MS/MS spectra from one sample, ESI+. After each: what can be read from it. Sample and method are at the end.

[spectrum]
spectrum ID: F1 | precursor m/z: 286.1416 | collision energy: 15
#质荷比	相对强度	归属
106.0870	1.00	C4H12NO2+
107.0929	0.05
109.1054	0.05
119.0861	0.26	C9H11+
128.0629	0.06
135.1153	0.04
141.9190	0.08
149.9086	0.06
157.8997	0.06
161.1317	0.06	C12H17+
161.1373	0.12
170.1052	0.05
170.9848	0.04
174.0218	0.04
177.9766	0.04
179.9971	0.06
200.1399	0.03
203.8176	0.05
221.0813	0.05
239.1429	0.05
247.0314	0.05
250.1188	0.04
264.0285	0.05
268.2574	0.04
270.2699	0.09
270.2761	0.06
270.2838	0.05
271.2036	0.04
ID: Tentatively Piperine, O=C(C=CC=Cc1ccc2c(c1)OCO2)N1CCCCC1 (C17H19NO3, [M+H]+). A better scan would help confirm this. Estimated probability 0.53. Retention time: 7.5 min.
Candidates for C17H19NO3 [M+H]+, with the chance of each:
  Piperine, O=C(C=CC=Cc1ccc2c(c1)OCO2)N1CCCCC1 (53%)
  5-(1,3-benzodioxol-5-yl)-N-cyclopentylpenta-2,4-dienamide, O=C(C=CC=Cc1ccc2c(c1)OCO2)NC1CCCC1 (3%)
  none of these (44%)

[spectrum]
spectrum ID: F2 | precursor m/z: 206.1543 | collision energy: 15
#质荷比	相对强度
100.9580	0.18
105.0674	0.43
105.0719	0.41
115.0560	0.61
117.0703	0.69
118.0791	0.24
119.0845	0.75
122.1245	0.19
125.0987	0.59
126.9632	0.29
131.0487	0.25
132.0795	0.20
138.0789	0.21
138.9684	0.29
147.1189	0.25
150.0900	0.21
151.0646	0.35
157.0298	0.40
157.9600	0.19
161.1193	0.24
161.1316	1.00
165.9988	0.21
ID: Best ion formula, uncertain: C13H20NO+. Some main peaks are unassigned, so the spectrum may be mixed. Retention time: 7.5 min.

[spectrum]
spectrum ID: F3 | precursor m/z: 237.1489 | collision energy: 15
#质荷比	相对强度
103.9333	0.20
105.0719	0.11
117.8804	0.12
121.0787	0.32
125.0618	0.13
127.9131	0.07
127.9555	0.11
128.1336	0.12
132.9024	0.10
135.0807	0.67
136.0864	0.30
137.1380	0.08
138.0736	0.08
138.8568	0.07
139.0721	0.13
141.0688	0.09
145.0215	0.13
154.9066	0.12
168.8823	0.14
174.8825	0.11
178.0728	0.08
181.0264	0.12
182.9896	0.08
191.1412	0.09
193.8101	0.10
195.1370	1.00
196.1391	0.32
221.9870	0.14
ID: Composition C14H21O3+; not identified further. Some main peaks are unassigned, so the spectrum may be mixed. Retention time: 7.6 min.

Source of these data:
MS platform: Waters SYNAPT G2-S
